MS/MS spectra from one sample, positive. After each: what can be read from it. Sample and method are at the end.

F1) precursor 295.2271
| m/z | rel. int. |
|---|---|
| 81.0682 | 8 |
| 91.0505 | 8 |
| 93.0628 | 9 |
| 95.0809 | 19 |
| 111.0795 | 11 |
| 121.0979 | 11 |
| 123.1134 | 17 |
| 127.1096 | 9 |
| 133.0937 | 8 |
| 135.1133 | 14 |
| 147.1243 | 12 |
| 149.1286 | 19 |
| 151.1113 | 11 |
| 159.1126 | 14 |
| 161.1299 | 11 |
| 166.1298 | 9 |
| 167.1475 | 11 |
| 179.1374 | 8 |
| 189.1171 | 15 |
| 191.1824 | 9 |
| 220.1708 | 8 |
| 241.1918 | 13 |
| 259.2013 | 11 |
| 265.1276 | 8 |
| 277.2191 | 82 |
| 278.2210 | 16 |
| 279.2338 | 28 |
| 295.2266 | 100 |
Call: Ion formula C18H31O3+; adduct and structure open. It comes off at 4.1 min.

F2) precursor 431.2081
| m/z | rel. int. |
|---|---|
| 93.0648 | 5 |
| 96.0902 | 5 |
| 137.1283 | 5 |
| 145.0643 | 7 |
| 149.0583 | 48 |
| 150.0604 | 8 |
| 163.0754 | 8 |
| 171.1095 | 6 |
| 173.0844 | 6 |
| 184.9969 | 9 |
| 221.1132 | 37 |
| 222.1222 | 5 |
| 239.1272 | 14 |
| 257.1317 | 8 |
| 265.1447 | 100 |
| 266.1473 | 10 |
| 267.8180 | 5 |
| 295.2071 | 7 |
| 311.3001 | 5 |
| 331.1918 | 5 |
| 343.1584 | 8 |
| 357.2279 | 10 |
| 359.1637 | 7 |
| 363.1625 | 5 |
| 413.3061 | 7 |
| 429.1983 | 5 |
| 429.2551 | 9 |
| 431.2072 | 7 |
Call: Tentative composition C24H31O7+. A better scan would help confirm this. (p = 0.52). It comes off at 4.1 min.
Annotated peaks: 431.2072 C24H31O7+ (precursor) | 359.1637 C24H23O3+ (H8O4 lost) | 331.1918 C20H27O4+ | 295.2071 C21H27O+ | 265.1447 C15H21O4+ | 239.1272 C13H19O4+ | 163.0754 C10H11O2+ | 149.0583 C9H9O2+ | 145.0643 C10H9O+

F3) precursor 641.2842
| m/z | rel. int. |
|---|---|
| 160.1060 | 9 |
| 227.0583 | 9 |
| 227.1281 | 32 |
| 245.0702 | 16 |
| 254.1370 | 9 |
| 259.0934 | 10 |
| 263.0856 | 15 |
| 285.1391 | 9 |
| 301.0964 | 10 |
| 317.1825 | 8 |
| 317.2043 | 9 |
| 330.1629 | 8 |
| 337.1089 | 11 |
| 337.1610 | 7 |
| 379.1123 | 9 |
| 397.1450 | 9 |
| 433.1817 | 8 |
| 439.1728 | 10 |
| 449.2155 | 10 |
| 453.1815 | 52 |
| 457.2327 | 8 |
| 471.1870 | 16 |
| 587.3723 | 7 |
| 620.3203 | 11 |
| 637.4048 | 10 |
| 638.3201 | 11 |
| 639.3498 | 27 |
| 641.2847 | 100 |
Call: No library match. No formula scored well. Neutral losses: C12H20O10 to 317.1825. Small ions: 160.1060 C6H14N3O2+. It comes off at 4.0 min.

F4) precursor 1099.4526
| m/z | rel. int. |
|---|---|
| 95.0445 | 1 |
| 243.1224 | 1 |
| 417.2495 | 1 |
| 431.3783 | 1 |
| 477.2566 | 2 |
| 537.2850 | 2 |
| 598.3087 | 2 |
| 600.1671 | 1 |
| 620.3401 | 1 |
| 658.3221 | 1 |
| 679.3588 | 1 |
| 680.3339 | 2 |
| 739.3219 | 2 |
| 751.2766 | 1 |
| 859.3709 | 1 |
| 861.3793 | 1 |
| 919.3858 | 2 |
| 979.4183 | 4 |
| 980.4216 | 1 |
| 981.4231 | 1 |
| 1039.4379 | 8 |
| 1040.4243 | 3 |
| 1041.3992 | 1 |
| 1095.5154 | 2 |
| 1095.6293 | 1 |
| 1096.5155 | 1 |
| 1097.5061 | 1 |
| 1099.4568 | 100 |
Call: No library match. No formula scored well. Neutral losses: C6H12O6 to 919.3858. It comes off at 4.2 min.

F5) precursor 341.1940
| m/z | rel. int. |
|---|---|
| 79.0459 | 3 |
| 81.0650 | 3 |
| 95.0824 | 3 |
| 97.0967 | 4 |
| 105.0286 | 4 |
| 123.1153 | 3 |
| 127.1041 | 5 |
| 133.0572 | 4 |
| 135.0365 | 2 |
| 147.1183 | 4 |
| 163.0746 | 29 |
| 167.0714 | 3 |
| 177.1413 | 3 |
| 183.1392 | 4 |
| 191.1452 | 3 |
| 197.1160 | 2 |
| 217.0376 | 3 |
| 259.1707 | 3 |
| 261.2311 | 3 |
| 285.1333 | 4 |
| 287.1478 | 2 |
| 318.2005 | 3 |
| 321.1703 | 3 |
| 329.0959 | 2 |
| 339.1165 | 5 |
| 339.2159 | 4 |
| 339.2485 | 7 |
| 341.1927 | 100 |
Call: Tentative composition C16H30NaO6+. The call may need more than this one scan. It comes off at 4.1 min.

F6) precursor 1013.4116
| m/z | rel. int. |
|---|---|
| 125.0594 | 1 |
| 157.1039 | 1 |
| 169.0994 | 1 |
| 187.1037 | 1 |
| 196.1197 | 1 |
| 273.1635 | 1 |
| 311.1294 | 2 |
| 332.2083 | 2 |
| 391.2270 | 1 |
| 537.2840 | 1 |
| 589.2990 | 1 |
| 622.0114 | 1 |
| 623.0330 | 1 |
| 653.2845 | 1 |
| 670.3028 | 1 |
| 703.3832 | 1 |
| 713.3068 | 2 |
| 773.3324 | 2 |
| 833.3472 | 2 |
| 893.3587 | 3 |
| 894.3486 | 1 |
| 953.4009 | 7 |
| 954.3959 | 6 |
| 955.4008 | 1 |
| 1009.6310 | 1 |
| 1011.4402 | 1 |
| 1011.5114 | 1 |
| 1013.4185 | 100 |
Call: Tentative composition C46H70NaO23+. A better scan would help confirm this. (p = 0.72). It comes off at 4.1 min.
Annotated peaks: 1013.4185 C46H70NaO23+ (precursor) | 833.3472 C40H58NaO17+ | 125.0594 C7H9O2+

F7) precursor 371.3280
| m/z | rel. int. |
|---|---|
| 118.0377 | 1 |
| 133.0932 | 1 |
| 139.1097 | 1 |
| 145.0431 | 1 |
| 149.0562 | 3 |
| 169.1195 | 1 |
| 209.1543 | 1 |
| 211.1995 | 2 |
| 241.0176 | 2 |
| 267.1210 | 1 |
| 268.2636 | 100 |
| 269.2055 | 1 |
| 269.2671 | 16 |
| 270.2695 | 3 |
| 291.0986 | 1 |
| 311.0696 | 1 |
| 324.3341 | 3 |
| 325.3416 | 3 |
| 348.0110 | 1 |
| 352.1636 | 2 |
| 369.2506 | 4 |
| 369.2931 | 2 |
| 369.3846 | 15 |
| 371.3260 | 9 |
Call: Ion formula C21H43N2O3+; adduct and structure open. Likely class: Carboxylic acids and derivatives. A better scan would help confirm this. (p = 0.96). It comes off at 4.0 min.
Annotated peaks: 371.3260 C21H43N2O3+ (precursor) | 268.2636 C17H34NO+

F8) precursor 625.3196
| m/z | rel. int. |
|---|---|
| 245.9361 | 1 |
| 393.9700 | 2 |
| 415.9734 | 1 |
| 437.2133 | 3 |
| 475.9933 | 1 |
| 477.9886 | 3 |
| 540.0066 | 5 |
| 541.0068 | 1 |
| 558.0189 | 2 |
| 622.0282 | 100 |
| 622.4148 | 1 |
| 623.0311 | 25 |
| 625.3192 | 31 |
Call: Tentative composition C30H50NaO12+. This ion alone may not settle the call. Some main peaks are unassigned, so the spectrum may be mixed. It comes off at 4.0 min.

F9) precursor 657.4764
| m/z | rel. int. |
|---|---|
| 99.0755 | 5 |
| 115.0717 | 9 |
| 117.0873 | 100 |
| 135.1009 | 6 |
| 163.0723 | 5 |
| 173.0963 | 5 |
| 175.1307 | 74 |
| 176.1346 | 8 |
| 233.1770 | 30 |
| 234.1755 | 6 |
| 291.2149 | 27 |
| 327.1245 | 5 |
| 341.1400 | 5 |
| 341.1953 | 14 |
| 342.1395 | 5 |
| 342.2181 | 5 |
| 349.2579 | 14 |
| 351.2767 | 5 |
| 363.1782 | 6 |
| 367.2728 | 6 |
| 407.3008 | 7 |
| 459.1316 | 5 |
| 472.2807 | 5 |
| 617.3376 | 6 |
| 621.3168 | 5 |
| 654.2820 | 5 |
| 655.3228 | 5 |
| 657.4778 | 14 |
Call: Ion formula C33H69O12+; adduct and structure open. It comes off at 4.1 min.

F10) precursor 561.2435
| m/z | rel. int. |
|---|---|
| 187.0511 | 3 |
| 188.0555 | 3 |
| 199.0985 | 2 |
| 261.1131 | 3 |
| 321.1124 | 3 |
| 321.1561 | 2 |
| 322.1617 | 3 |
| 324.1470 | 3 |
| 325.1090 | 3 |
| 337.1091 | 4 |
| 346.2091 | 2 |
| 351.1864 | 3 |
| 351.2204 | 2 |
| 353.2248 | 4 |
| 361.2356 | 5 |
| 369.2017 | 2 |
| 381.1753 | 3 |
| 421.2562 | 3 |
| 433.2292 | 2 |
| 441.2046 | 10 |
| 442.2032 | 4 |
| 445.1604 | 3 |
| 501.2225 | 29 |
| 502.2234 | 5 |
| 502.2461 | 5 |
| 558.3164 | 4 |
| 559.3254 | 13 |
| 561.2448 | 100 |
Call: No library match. No formula scored well. Neutral losses: C2H4O2 to 501.2225, C6H12O6 to 381.1753. It comes off at 4.1 min.

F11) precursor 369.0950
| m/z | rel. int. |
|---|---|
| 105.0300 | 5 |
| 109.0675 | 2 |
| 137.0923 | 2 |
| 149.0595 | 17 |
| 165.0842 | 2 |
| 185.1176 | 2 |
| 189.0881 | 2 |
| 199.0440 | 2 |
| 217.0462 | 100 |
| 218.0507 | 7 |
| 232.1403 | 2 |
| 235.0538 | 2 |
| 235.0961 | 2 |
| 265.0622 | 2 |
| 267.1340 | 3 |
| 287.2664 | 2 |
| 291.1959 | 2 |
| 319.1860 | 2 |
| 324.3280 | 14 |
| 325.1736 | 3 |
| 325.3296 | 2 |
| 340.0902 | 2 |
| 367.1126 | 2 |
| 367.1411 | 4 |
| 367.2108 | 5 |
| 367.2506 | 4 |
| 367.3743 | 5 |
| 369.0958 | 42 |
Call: Tentative composition C18H18NaO7+. A better scan would help confirm this. (p = 0.81). It comes off at 4.0 min.
Annotated peaks: 369.0958 C18H18NaO7+ (precursor) | 217.0462 C10H10NaO4+ | 149.0595 C9H9O2+ | 105.0300 C5H6NaO+

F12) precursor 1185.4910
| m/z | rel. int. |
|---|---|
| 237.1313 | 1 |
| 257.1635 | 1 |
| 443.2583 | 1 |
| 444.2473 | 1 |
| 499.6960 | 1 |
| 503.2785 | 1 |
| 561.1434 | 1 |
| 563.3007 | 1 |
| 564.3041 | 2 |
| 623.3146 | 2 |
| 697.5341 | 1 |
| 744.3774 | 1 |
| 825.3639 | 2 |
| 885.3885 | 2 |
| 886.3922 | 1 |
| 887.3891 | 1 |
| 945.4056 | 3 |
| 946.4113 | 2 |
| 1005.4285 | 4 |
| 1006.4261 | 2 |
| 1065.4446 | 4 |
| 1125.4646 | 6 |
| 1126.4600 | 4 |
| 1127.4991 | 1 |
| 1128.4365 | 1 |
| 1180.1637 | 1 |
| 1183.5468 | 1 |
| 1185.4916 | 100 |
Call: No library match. No formula scored well. Neutral losses: C2H4O2 to 1125.4646, C6H12O6 to 1005.4285. It comes off at 4.2 min.

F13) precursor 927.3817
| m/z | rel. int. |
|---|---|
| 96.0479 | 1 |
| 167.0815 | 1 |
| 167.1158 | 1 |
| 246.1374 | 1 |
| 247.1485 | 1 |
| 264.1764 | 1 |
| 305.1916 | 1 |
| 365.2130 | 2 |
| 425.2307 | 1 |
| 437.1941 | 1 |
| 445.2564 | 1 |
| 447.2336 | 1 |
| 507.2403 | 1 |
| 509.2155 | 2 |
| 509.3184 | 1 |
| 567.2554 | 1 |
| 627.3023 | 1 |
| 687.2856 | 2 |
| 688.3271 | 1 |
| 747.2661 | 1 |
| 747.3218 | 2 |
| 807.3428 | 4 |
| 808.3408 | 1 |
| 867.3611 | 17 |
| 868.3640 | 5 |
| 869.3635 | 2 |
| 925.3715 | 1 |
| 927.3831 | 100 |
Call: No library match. No formula scored well. Neutral losses: C2H4O2 to 867.3611, C6H12O6 to 747.3218. It comes off at 4.0 min.

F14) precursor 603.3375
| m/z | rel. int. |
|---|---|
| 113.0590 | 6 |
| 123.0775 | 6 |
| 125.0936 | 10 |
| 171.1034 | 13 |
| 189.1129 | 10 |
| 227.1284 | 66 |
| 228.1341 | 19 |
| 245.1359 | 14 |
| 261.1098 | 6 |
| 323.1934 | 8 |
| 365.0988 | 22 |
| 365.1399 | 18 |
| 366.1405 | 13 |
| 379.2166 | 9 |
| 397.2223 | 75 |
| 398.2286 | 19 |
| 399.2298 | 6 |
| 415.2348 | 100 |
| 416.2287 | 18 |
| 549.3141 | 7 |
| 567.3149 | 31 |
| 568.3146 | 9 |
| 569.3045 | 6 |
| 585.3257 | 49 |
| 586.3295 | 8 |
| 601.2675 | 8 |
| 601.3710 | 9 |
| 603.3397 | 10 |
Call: Tentative composition C30H51O12+. It comes off at 4.0 min.
Annotated peaks: 603.3397 C30H51O12+ (precursor) | 585.3257 C30H49O11+ (H2O lost) | 567.3149 C30H47O10+ (2 H2O lost) | 415.2348 C21H35O8+ | 397.2223 C21H33O7+ | 365.1399 C15H25O10+ | 261.1098 C15H17O4+ | 245.1359 C12H21O5+ | 227.1284 C12H19O4+ | 189.1129 C9H17O4+ | 113.0590 C6H9O2+

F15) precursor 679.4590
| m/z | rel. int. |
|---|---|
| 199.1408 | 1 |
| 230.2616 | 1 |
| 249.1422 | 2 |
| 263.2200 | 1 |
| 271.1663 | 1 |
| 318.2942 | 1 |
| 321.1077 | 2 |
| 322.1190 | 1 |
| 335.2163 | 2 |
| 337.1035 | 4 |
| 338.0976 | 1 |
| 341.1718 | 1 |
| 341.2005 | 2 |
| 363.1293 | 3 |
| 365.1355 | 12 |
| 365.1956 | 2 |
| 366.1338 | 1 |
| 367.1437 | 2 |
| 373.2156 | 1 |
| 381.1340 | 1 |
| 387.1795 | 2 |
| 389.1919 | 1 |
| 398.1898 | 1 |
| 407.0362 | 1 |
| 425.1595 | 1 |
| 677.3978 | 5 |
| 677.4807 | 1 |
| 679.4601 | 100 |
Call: Tentative composition C33H68NaO12+. This ion alone may not settle the call. It comes off at 4.1 min.

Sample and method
Species: Homo sapiens
Mass spectrometer: maXis
Material: skin
Clinical group: healthy
Title: DrugMetabolism
Tags: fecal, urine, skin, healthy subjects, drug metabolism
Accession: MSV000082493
